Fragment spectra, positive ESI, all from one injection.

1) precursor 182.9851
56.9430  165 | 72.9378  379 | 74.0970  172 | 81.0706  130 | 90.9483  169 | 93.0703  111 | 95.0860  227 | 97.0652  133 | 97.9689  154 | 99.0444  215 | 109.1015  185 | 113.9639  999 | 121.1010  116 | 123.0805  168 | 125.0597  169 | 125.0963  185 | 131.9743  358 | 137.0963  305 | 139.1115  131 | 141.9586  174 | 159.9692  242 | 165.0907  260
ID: Likely iron adduct ion: FeC5H7N2O2+. This scan alone may not settle the call. (p = 0.92). RT = 2.9 min

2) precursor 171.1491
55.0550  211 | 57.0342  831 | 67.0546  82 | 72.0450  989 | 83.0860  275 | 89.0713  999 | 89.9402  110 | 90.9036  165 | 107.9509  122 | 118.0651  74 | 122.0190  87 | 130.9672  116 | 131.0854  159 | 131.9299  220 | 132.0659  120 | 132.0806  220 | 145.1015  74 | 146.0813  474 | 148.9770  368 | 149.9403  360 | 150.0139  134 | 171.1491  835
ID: C9H19N2O+; most likely C9H18N2O as [M+H]+. No structure assigned. (p = 0.81). RT = 3.0 min

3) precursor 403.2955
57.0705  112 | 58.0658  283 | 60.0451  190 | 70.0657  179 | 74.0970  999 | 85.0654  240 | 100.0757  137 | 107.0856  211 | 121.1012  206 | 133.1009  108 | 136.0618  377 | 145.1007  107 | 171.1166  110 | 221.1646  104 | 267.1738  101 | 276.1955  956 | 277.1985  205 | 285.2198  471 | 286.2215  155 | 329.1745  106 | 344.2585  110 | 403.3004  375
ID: Fragments with one fitting formula: 107.0856 C8H11+, 100.0757 C5H10NO+, 74.0970 C4H12N+. No formula scored well. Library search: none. RT = 3.0 min

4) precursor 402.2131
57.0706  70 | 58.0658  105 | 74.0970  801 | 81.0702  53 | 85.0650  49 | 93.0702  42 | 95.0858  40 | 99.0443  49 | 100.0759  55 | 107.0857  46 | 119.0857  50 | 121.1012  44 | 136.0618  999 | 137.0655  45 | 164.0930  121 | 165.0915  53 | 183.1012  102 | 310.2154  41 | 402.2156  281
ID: Fragments with one fitting formula: 165.0915 C10H13O2+, 164.0930 C7H10N5+, 119.0857 C9H11+, 100.0759 C5H10NO+, 81.0702 C6H9+. No formula scored well. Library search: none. RT = 2.8 min

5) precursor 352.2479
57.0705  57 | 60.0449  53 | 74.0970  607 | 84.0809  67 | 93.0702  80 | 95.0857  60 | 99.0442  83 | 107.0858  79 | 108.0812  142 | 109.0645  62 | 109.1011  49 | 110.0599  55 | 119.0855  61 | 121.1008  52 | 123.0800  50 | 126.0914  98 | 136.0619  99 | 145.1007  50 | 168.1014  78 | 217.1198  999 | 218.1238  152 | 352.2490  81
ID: Best ion formula, uncertain: C20H34NO4+. Some main peaks are unassigned, so the spectrum may be mixed. RT = 2.9 min

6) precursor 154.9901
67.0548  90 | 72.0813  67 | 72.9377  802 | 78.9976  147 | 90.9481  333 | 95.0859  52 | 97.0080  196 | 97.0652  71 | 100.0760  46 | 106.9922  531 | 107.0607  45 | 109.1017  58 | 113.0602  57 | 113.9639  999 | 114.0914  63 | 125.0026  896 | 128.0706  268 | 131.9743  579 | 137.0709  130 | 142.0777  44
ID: Likely iron adduct ion: FeC4H7N2O+. (p = 0.90). RT = 2.9 min

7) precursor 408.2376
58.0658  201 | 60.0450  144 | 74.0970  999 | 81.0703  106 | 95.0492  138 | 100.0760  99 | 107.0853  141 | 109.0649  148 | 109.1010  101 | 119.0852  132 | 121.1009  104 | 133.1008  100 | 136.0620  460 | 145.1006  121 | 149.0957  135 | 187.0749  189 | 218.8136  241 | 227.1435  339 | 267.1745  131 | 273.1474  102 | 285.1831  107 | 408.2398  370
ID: Assigned ions: 227.1435 C16H19O+, 187.0749 C12H11O2+, 74.0970 C4H12N+, 58.0658 C3H8N+. Best ion formula, uncertain: C22H34NO6+. (p = 0.79). RT = 2.9 min

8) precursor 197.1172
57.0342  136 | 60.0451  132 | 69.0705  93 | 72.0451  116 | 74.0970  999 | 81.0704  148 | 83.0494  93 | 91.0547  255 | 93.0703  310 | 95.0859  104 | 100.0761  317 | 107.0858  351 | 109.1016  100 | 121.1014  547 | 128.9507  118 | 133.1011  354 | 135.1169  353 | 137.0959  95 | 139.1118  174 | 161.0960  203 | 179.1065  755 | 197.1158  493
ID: Precursor loses H2O to 179.1065, 2 H2O to 161.0960. The ion is C11H17O3+. (p = 1.00). RT = 2.9 min

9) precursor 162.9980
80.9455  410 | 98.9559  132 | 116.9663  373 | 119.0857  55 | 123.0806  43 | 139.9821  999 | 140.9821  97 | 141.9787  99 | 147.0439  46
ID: Likely inorganic or metal-containing ion. (p = 0.80). RT = 3.0 min

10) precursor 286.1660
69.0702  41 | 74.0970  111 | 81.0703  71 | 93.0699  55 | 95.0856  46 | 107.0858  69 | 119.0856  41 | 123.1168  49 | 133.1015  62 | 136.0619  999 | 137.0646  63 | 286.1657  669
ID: Fragments with one fitting formula: 107.0858 C8H11+, 93.0699 C7H9+, 81.0703 C6H9+. No formula scored well. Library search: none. RT = 2.9 min

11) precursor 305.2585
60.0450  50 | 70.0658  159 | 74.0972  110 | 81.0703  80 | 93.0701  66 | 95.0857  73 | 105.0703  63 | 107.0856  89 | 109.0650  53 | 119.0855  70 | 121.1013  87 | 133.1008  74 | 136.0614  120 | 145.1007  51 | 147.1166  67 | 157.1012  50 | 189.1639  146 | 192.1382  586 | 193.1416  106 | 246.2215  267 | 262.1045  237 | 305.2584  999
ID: Fragments: 246.2215 C17H28N+, 192.1382 C12H18NO+, 189.1639 C14H21+, 70.0658 C4H8N+. Best ion formula, uncertain: C19H33N2O+. (p = 0.82). RT = 3.0 min

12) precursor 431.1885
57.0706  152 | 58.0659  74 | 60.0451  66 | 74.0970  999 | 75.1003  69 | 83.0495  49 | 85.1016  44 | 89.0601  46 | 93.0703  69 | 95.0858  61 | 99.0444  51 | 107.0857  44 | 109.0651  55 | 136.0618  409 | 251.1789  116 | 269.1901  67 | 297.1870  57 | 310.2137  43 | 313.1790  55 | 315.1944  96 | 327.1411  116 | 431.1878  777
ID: Fragments with one fitting formula: 109.0651 C7H9O+, 99.0444 C5H7O2+, 95.0858 C7H11+, 93.0703 C7H9+, 74.0970 C4H12N+. No formula scored well. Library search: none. RT = 2.8 min

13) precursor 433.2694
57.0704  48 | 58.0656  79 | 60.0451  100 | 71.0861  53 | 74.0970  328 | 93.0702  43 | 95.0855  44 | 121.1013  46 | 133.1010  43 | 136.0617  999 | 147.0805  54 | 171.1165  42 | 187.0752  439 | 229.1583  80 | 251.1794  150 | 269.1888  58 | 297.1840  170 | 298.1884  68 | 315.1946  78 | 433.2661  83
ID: Best ion formula, uncertain: C24H37N2O5+. Another ion of the same compound would help confirm this. RT = 2.9 min

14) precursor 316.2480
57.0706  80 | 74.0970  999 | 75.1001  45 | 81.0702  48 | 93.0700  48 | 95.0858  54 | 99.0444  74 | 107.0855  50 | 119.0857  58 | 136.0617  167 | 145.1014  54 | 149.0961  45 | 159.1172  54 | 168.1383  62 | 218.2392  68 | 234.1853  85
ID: Best ion formula, uncertain: C17H34NO4+. (p = 0.64). RT = 3.0 min

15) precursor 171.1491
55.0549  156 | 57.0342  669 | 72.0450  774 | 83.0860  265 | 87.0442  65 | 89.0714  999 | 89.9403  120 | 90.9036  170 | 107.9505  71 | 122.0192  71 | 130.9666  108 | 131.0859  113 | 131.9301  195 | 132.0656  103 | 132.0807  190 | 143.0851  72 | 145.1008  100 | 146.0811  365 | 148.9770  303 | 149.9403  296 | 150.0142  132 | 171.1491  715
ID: Peaks explained: 89.0714 C3H9N2O+, 72.0450 C3H6NO+, 57.0342 C3H5O+. C9H19N2O+; most likely C9H18N2O as [M+H]+. No structure assigned. (p = 0.81). RT = 2.9 min

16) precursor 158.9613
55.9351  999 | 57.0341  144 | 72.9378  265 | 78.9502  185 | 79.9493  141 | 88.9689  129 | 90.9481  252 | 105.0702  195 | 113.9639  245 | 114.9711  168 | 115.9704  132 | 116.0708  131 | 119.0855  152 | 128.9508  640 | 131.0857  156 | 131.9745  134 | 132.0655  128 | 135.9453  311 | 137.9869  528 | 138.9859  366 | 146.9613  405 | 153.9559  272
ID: Likely inorganic or metal-containing ion. (p = 0.80). RT = 2.9 min

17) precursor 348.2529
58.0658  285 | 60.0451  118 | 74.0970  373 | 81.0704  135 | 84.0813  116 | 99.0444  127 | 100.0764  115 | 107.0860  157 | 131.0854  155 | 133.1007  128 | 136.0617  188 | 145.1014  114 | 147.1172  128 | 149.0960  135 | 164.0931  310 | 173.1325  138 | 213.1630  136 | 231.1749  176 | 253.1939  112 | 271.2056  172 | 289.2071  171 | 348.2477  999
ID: Fragments with one fitting formula: 149.0960 C10H13O+, 107.0860 C8H11+, 99.0444 C5H7O2+, 84.0813 C5H10N+, 81.0704 C6H9+. Possible markers: 84.0813 (lysine or pipecolate immonium). No formula scored well. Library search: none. RT = 2.9 min

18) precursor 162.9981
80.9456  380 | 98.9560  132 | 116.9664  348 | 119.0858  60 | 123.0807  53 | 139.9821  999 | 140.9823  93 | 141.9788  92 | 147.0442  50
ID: Likely inorganic or metal-containing ion. (p = 0.80). RT = 2.9 min

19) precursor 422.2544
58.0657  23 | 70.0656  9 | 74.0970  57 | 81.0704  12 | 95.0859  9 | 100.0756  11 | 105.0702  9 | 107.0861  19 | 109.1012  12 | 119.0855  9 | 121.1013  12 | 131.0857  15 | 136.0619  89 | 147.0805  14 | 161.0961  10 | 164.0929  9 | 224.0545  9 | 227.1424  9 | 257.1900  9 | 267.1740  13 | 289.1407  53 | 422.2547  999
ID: Best ion formula, uncertain: C23H36NO6+. This scan alone may not settle the call. (p = 0.77). RT = 2.8 min

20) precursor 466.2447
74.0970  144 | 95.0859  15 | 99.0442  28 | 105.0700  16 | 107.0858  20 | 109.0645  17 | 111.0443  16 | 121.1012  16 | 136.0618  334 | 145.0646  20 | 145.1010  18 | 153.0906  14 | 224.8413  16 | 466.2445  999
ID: Fragments with one fitting formula: 145.0646 C10H9O+, 109.0645 C7H9O+, 107.0858 C8H11+, 99.0442 C5H7O2+, 74.0970 C4H12N+. No formula scored well. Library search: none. RT = 2.9 min

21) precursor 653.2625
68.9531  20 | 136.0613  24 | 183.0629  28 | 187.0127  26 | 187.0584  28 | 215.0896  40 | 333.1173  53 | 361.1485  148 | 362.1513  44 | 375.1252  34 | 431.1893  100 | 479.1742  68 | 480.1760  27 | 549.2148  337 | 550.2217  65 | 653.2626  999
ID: Tentatively COC1C(C)OC(OC2C(C)OC(OC3C(O)C(C)OC(OC4C(O)OC(C)C(O)C4O)C3O)C(OC)C2O)C(O)C1O or a related isomer (C26H46O17, [M+Na]+). Likely class: Organooxygen compounds. (p = 0.50). RT = 2.9 min

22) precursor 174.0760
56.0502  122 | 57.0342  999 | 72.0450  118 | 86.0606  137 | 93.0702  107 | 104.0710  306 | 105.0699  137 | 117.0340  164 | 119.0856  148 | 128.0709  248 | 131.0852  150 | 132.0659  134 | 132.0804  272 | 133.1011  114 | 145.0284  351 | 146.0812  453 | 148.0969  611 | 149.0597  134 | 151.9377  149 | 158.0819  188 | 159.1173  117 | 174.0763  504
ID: Precursor loses CO to 146.0812, C2H2O to 132.0659, CH2O2 to 128.0709. Best ion formula, uncertain: C7H12NO4+. RT = 2.9 min

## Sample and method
Source given for the study: environmental samples
Mass spectrometer: Q Exactive HF
Study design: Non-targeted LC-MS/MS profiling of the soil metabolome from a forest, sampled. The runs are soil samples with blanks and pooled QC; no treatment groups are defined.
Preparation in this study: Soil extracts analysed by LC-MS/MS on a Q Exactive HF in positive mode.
Method: positive mode LC-MS/MS, Q Exactive HF
Setting: forest
Material: forest soil
Dataset: Tuebingen Forest Soil Meta-Metabolome
